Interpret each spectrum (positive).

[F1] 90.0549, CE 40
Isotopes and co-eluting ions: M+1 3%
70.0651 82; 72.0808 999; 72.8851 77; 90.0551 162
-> The ion is C3H8NO2+. This scan alone may not settle the call. Some main peaks are unassigned, so the spectrum may be mixed. Observed at 191 s.

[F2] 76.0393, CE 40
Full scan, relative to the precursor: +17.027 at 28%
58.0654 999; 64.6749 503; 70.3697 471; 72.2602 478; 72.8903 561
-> Tentative composition C2H6NO2+. This scan alone may not settle the call. Some main peaks are unassigned, so the spectrum may be mixed. Observed at 192 s.

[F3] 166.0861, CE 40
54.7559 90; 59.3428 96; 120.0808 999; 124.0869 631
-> Likely formula C9H11NO2 ([M+H]+, ion C9H12NO2+). This scan alone may not settle the call. (p = 0.84) The spectrum may be mixed. Observed at 192 s.
Chance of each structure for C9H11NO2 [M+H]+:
- Phenylalanine, NC(Cc1ccccc1)C(=O)O, p=0.25
- not listed, p=0.75
Peaks:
- m/z 120.0808 C8H10N+ (CH2O2 lost)

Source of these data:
Sample origin: Mus musculus
Acquired on: Thermo Q Exactive Orbitrap
Study design: Tests whether myeloid arginase-1 activity drives arginine depletion in the pancreatic tumor microenvironment. Orthotopic pancreatic tumors were grown in myeloid Arg1 knockout mice versus floxed controls, or in mice given the arginase inhibitor CB-1158 versus vehicle. Amino acids in tumor interstitial fluid were measured.
Genotype: control (Arg1fl/fl)
Material: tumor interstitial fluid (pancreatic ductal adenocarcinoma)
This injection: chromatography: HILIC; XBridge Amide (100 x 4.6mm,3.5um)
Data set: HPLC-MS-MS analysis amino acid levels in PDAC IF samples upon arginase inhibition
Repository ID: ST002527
